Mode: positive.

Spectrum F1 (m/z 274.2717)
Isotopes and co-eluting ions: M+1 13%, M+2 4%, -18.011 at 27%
intense, 40-100%	41.0381 [C3H5+],43.0538 [C3H7+],274.2726 [C16H36NO2+ precursor]
moderate, 10-40%	80.9459
faint, 0-10%	213.0191,256.2812,259.9882
Call: Tentatively Palmitic acid, CCCCCCCCCCCCCCCC(=O)O or a related isomer (C16H32O2, [M+NH4]+). Estimated probability 0.56. RT 16.3 min. CE 20.
Structure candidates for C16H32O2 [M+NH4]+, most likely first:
- Palmitic acid, CCCCCCCCCCCCCCCC(=O)O 0.56
- Ethyl myristate, CCCCCCCCCCCCCC(=O)OCC 0.05
- none of these 0.39

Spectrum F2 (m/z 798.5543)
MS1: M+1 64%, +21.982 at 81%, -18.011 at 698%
intense, 40-100%	184.0721 [C5H15NO4P+]
moderate, 10-40%	613.4765,796.5396
faint, 0-10%	60.0806,614.4788,780.5388,781.5541,782.5622,783.5640,796.6086,798.5518 [C44H81NO9P+ precursor]
Call: Probably PC 36:4;O, C44H80NO9P, as [M+H]+. Estimated probability 0.78. RT 16.2 min. CE 20.

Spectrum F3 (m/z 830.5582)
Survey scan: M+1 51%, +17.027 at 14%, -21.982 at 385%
intense, 40-100%	146.9804 [C2H5NaO4P+],184.0702,830.5590
moderate, 10-40%	111.1159 [C8H15+],206.0547 [C5H14NNaO4P+],293.2040,509.2150,553.2668,628.5330,639.4838,647.4927 [C34H73NaO7P+],648.5081,649.5076,652.5911,660.9153,689.6435,810.5901,828.5538
Call: Ion formula probably C46H82NNaO8P+. Estimated probability 0.57. RT 16.3 min. CE 20.

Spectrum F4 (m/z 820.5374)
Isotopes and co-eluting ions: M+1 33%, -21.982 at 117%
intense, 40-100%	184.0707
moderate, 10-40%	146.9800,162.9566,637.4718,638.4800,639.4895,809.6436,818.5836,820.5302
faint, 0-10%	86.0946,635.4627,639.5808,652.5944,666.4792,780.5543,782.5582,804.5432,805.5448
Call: Ion formula probably C46H79NO9P+. This scan alone may not settle the call. RT 16.3 min. CE 20.

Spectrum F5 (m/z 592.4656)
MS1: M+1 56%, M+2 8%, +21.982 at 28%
intense, 40-100%	184.0724 [C5H15NO4P+],592.4684 [C32H67NO6P+ precursor]
moderate, 10-40%	57.0691 [C4H9+],69.0714,71.0850 [C5H11+],104.1058 [C5H14NO+],105.1021,133.0822,166.0607 [C5H13NO3P+],275.2000,435.2991,478.3242 [C24H49NO6P+],537.2734
faint, 0-10%	95.0858 [C7H11+],463.2717,472.0852,477.1917,533.5455
Call: Probably LPC O-24:1, C32H66NO6P, as [M+H]+. This scan alone may not settle the call. Estimated probability 0.73. RT 16.2 min. CE 20.

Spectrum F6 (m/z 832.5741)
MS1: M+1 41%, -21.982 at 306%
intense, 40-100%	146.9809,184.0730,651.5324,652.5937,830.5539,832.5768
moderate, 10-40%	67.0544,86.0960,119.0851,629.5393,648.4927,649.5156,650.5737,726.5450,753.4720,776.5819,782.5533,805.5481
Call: Ion formula probably C48H83NO8P+. This scan alone may not settle the call. RT 16.3 min. CE 20.

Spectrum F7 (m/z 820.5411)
intense, 40-100%	184.0722 [C5H15NO4P+]
moderate, 10-40%	637.4728,638.4755 [C41H67O3P+•],638.5771,639.4868 [C41H68O3P+],818.5829,820.5317
faint, 0-10%	86.0961 [C5H12N+],354.1236 [C20H21NO3P+],633.8325,652.5740,763.4808,764.4096,764.4835,801.5743,804.5403,808.5741,818.5212
Call: Ion formula probably C46H79NO9P+. Class: Glycerophospholipids. Estimated probability 0.78. The spectrum may be mixed. RT 16.2 min. CE 20.

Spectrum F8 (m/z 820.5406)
intense, 40-100%	184.0716
moderate, 10-40%	146.9802 [C2H5NaO4P+],621.4766,626.5807,637.4786 [C41H65O5+],638.4734 [C39H68NaO3P+•],638.5754,639.4930,640.4912,754.5275,762.5714,763.4753,801.5745,806.5642,807.7535,809.5898,818.5858,820.5303
Call: Ion formula probably C44H80NNaO9P+. Another ion of the same compound would help confirm this. Estimated probability 0.72. The spectrum may be mixed. RT 16.3 min. CE 20.

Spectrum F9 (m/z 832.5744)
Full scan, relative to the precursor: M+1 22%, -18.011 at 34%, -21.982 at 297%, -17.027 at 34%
intense, 40-100%	146.9798,184.0720 [C5H15NO4P+],652.5993 [C44H78NO2+],832.5793 [C48H83NO8P+ precursor]
moderate, 10-40%	56.0509,159.1169,161.1297,185.0806,267.2684,621.4874,647.4993 [C43H67O4+],648.5070,649.5141,650.5823 [C44H76NO2+],651.5283,746.4522,776.5795,830.5627
Call: Tentatively the lipid PC 40:7 (C48H82NO8P, [M+H]+). This scan alone may not settle the call. Estimated probability 0.62. RT 16.3 min. CE 20.

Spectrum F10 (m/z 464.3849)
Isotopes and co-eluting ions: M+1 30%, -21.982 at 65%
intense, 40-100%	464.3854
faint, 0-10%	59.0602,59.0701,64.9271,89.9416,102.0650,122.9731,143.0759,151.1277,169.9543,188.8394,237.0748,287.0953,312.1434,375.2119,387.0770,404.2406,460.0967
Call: Fragments with one fitting formula: 102.0650 C3H8N3O+, 59.0602 C2H7N2+. RT 16.3 min. CE 20.

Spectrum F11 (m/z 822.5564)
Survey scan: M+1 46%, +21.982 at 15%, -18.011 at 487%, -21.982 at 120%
intense, 40-100%	184.0719 [C5H15NO4P+],637.4720,639.4917,640.4937 [C41H69O3P+•],820.5363,822.5542 [C46H81NO9P+ precursor]
moderate, 10-40%	146.9827 [C4H4O4P+],186.0803,336.3203,599.4988 [C39H67O4+],638.4780,638.5800,749.5035,761.4465,804.5472 [C46H79NO8P+ (loss of H2O)],806.5543,820.5101,820.5756
Call: Probably PC 38:6;O, C46H80NO9P, as [M+H]+. Estimated probability 0.74. RT 16.2 min. CE 20.

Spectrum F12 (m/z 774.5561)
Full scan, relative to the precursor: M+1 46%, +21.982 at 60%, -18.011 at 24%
intense, 40-100%	184.0719 [C5H15NO4P+]
moderate, 10-40%	756.5496 [C42H79NO8P+ (loss of H2O)],757.5488
faint, 0-10%	124.9981 [C2H6O4P+],166.0608 [C5H13NO3P+],185.0767,725.5540,758.5535,772.5390,774.5570 [C42H81NO9P+ precursor]
Call: Likely formula C42H80NO9P ([M+H]+, ion C42H81NO9P+). Class: Glycerophospholipids. Estimated probability 0.96. RT 16.2 min. CE 20.

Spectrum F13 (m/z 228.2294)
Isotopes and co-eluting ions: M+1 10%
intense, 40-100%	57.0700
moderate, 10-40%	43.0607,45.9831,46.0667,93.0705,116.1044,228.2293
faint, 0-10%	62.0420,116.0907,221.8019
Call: Composition C14H30NO+; not identified further. This scan alone may not settle the call. RT 16.2 min. CE 20.

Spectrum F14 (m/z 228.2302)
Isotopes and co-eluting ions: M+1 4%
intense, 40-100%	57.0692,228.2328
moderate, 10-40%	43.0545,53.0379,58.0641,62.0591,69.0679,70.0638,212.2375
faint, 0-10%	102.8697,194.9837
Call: Fragments with one fitting formula: 62.0591 C2H8NO+, 57.0692 C4H9+. RT 16.3 min. CE 20.

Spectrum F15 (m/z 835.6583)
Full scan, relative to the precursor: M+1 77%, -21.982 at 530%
intense, 40-100%	184.0726,652.5956 [C42H79NNaO2+],835.6594 [C47H93N2NaO6P+ precursor]
moderate, 10-40%	86.0948 [C5H12N+],109.1021,146.9801 [C2H5NaO4P+],576.5088 [C33H71NO4P+],629.5359,630.5410,650.5219,651.5287,653.5972,654.6042,775.6357,777.5931,778.5947,833.5665,833.6485
Call: Ion formula probably C47H93N2NaO6P+. Estimated probability 0.57. RT 16.3 min. CE 20.

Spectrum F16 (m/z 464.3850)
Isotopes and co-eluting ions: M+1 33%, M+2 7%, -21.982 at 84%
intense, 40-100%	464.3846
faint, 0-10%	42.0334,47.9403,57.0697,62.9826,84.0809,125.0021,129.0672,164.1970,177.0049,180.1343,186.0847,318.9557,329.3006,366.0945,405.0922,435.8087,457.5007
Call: Fragments with one fitting formula: 57.0697 C4H9+, 42.0334 C2H4N+. RT 16.3 min. CE 20.

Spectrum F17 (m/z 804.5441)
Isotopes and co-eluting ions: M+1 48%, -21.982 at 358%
intense, 40-100%	146.9813,184.0717 [C5H15NO4P+],804.5452 [C46H79NO8P+ precursor]
moderate, 10-40%	124.9987 [C2H6O4P+],313.2731 [C22H35N+•],600.5039,621.4822,622.4857,623.4880 [C40H65NO4+•],745.4756 [C43H70O8P+ (loss of C3H9N)]
faint, 0-10%	86.0983,185.0791 [C9H13O4+],186.0742,314.2753,478.3222,599.4951,780.5404,802.6710
Call: Probably PC 38:7, C46H78NO8P, as [M+H]+. Estimated probability 0.74. RT 16.3 min. CE 20.

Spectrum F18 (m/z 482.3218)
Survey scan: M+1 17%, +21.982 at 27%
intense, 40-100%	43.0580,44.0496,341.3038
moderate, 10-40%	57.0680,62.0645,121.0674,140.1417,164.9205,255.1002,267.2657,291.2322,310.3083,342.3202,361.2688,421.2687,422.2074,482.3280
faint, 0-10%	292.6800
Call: Neutral losses: C2H8NO4P to 341.3038. Fragments with one fitting formula: 44.0496 C2H6N+. RT 16.2 min. CE 20.

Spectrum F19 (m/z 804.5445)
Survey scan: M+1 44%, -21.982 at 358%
intense, 40-100%	146.9799,184.0717 [C5H15NO4P+],804.5457 [C46H79NO8P+ precursor]
moderate, 10-40%	313.2695,599.4976 [C39H67O4+],621.4826,622.4819,623.4907,745.4734 [C43H70O8P+ (loss of C3H9N)]
faint, 0-10%	71.0849 [C5H11+],109.1000 [C8H13+],139.0584 [C4H11O5+],185.0737,314.2756,601.5137 [C39H69O4+],746.4801,782.5532,802.6720
Call: Tentatively the lipid PC 38:7 (C46H78NO8P, [M+H]+). Estimated probability 0.61. RT 16.3 min. CE 20.

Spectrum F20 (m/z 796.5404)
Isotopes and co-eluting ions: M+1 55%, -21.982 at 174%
intense, 40-100%	184.0718
moderate, 10-40%	146.9808 [C2H5NaO4P+],611.4562 [C39H64O3P+],612.4636 [C39H65O3P+•],613.4745,780.5491,781.5480,794.5236,794.5946,796.5397 [C42H80NNaO9P+ precursor]
faint, 0-10%	57.0695 [C4H9+],86.0947,124.9978,185.0729,614.4840 [C33H70NNaO5P+],726.5490,736.4536,782.5647
Call: Ion formula probably C42H80NNaO9P+. Estimated probability 0.64. RT 16.2 min. CE 20.

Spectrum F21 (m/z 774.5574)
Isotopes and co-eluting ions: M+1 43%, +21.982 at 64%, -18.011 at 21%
intense, 40-100%	184.0715 [C5H15NO4P+]
moderate, 10-40%	756.5481 [C42H79NO8P+ (loss of H2O)],757.5494
faint, 0-10%	124.9983,185.0743,772.5430,774.5583 [C42H81NO9P+ precursor]
Call: Likely formula C42H80NO9P ([M+H]+, ion C42H81NO9P+). Class: Glycerophospholipids. Estimated probability 0.96. RT 16.2 min. CE 20.

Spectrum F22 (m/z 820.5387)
intense, 40-100%	184.0716 [C5H15NO4P+]
moderate, 10-40%	146.9807,162.9528,204.0383,637.4740 [C34H70O8P+],639.4894 [C34H72O8P+],652.5933,780.5494,804.5447,820.5400 [C46H79NO9P+ precursor]
faint, 0-10%	186.0782,511.2772 [C27H44O7P+],635.4551,638.5829 [C43H76NO2+],639.5791,796.6193,808.5753,818.5812
Call: Ion formula probably C46H79NO9P+. This scan alone may not settle the call. Estimated probability 0.76. The spectrum may be mixed. RT 16.2 min. CE 20.

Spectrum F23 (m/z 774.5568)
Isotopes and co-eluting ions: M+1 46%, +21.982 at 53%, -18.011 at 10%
intense, 40-100%	184.0715 [C5H15NO4P+]
moderate, 10-40%	756.5466 [C42H79NO8P+ (loss of H2O)],757.5501
faint, 0-10%	60.0804,86.0956 [C5H12N+],124.9990 [C2H6O4P+],185.0745,758.5532,774.5595 [C42H81NO9P+ precursor]
Call: Likely formula C42H80NO9P ([M+H]+, ion C42H81NO9P+). Class: Glycerophospholipids. Estimated probability 0.94. RT 16.2 min. CE 20.

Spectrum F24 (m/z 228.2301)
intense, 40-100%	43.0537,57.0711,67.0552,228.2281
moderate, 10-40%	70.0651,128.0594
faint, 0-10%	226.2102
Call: Fragments with one fitting formula: 43.0537 C3H7+. RT 16.2 min. CE 20.

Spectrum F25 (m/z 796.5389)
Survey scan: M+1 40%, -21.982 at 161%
intense, 40-100%	184.0715,796.5446 [C42H80NNaO9P+ precursor]
moderate, 10-40%	146.9796 [C3HNO6+•],611.4604,612.4615,613.4742,780.5522,782.5619,794.5256
faint, 0-10%	109.1015,124.9988,162.9548,185.0742,614.4803,628.5179,735.4443,737.4662 [C39H71NaO9P+ (loss of C3H9N)],738.4713
Call: Ion formula probably C42H80NNaO9P+. Estimated probability 0.64. RT 16.2 min. CE 20.

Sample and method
Organism or sample type: Homo sapiens
Acquired on: Bruker TIMS tof MS
Preparation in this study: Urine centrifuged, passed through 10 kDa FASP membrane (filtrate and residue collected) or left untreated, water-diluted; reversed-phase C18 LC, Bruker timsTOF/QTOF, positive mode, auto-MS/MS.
Sample metadata: extract: FASP residue (concentrate); material: urine; chromatography: Reversed phase; Bruker Intensity Solo 1.8 C18-2 (2.1 × 100 mm 1.8 μm 90 Å)
Data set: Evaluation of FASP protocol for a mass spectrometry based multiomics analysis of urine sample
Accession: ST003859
